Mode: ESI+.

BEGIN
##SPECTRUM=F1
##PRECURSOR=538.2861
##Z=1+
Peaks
[83.050,5] C5H7O+
[89.060,9] C4H9O2+
[111.044,14] C6H7O2+
[133.086,4] C6H13O3+
[137.060,4]
[155.070,100]
[156.074,9]
[173.081,35] C8H13O4+
[217.107,36] C10H17O5+
[218.110,4]
[261.133,6] C12H21O6+
[345.154,4]
[389.180,15] C18H29O9+ (C6H15NO3 lost)
[390.184,4]
[433.207,10] C20H33O10+ (C4H11NO2 lost)
[477.233,7] C22H37O11+ (C2H7NO lost)
[521.259,35] C24H41O12+ (NH3 lost)
[522.263,12]
END
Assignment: C24H44NO12+; most likely C24H40O12 as [M+NH4]+. No structure assigned. tR 254 s.

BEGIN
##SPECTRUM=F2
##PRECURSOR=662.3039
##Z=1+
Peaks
[89.060,15] C4H9O2+
[107.071,24] C4H11O3+
[111.044,30] C6H7O2+
[149.071,76] C8H9N2O+
[155.070,100]
[173.081,44]
[193.097,59] C10H13N2O2+
[213.102,15] C13H13N2O+
[217.107,77]
[219.076,96] C11H11N2O3+
[259.108,46] C14H15N2O3+
[281.113,28]
[323.114,20]
[342.115,27]
[365.171,60]
[366.174,15]
[645.276,48] C31H41N4O11+ (NH3 lost)
[646.280,21]
END
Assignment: Ion formula probably C31H44N5O11+. tR 258 s.

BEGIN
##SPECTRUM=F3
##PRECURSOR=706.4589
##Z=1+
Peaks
[87.045,10] C4H7O2+
[89.060,31] C4H9O2+
[103.076,100] C5H11O2+
[104.079,5]
[117.091,7] C6H13O2+
[133.086,14] C6H13O3+
[147.102,27] C7H15O3+
[155.070,10]
[158.117,9] C8H16NO2+
[163.028,8]
[251.080,26]
[252.083,10]
[273.064,13]
[274.067,7]
[276.094,12] C7H18NO10+
[361.116,8] C15H21O10+
[362.119,8]
[706.457,9] C32H68NO15+ precursor
END
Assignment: Ion formula probably C32H68NO15+. This scan alone may not settle the call. tR 250 s.

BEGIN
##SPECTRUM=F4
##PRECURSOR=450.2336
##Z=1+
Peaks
[83.050,4] C5H7O+
[111.044,14] C6H7O2+
[127.075,3]
[129.055,2]
[155.070,100]
[156.074,10]
[173.081,22] C8H13O4+
[199.097,2]
[217.107,17] C10H17O5+
[218.110,2]
[236.080,8]
[261.133,2]
[345.154,2]
[389.180,10] C18H29O9+ (C2H7NO lost)
[390.184,3]
[433.207,72] C20H33O10+ (NH3 lost)
[434.210,20]
[435.212,3]
END
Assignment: Likely 1,4,7,14,17,20-hexaoxacyclohexacosane-8,13,21,26-tetrone, O=C1CCCCC(=O)OCCOCCOC(=O)CCCCC(=O)OCCOCCO1 (C20H32O10, [M+NH4]+). tR 253 s.
Ranked candidates for C20H32O10 [M+NH4]+: 1,4,7,14,17,20-hexaoxacyclohexacosane-8,13,21,26-tetrone, O=C1CCCCC(=O)OCCOCCOC(=O)CCCCC(=O)OCCOCCO1, p=0.74 | other, p=0.26

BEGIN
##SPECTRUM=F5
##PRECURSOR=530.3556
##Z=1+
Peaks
[85.066,4] C5H9O+
[87.045,11] C4H7O2+
[89.060,22] C4H9O2+
[103.076,100] C5H11O2+
[104.079,6]
[114.092,8]
[117.091,7] C6H13O2+
[123.093,5]
[129.091,5] C7H13O2+
[133.086,11] C6H13O3+
[147.102,27] C7H15O3+
[149.073,7]
[155.072,7]
[158.120,4] C8H16NO2+
[207.116,5] C16H15+
[316.110,5]
[325.113,19]
[530.354,10] C24H52NO11+ precursor
END
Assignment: [M+NH4]+ of C24H48O11; best candidate, uncertain: C=CCOCCOCCOCCOCCOCCOCCOCCOCCOCCOCCOC. tR 256 s.
Ranked candidates for C24H48O11 [M+NH4]+: C=CCOCCOCCOCCOCCOCCOCCOCCOCCOCCOCCOC, p=0.52 | C=COCCCOCCOCCOCCOCCOCCOCCOCCOCCOCCOC, p=0.03 | other, p=0.45

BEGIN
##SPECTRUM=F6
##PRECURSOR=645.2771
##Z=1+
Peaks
[89.060,13] C4H9O2+
[107.071,23] C4H11O3+
[111.044,32] C6H7O2+
[149.071,78]
[155.070,100]
[173.081,40]
[175.050,13]
[175.087,12]
[193.097,55]
[213.102,18]
[217.107,79]
[219.076,94]
[220.080,12]
[259.108,40]
[281.113,21]
[323.114,17]
[365.171,53]
[366.174,13]
END
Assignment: Ion formula probably C28H46NaO15+. This ion alone may not settle the call. tR 258 s.

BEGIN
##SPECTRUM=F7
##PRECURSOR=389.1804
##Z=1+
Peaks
[83.050,8] C5H7O+
[89.060,6] C4H9O2+
[101.060,4]
[103.076,6] C5H11O2+
[111.044,18] C6H7O2+
[127.076,5] C7H11O2+
[129.055,6] C6H9O3+
[133.086,3]
[149.023,26] C8H5O3+
[155.070,100]
[156.074,10]
[167.034,3]
[173.081,33] C8H13O4+
[174.084,3]
[217.107,18] C10H17O5+ (C8H12O4 lost)
[261.133,4] C12H21O6+ (C6H8O3 lost)
[345.154,5] C16H25O8+ (C2H4O lost)
[389.180,33] C18H29O9+ precursor
END
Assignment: Ion formula probably C18H29O9+. May be an in-source fragment. tR 254 s.

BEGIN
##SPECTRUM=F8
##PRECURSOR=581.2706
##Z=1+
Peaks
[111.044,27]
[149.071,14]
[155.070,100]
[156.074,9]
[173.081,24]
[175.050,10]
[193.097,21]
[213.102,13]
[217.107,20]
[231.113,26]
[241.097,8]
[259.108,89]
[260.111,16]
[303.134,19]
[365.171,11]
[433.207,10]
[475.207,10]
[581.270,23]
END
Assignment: Ranked ion formulas (unconfirmed): C28H41N2O11+ 0.26. tR 255 s.

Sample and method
Species: Homo sapiens
Acquired on: Q Exactive
Study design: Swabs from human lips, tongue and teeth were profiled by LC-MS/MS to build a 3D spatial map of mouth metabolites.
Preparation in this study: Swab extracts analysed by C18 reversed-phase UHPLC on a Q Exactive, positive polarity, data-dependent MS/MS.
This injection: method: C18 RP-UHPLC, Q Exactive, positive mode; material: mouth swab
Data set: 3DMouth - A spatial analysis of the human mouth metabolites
Tags: Human, Swab, Mouth, Teeth
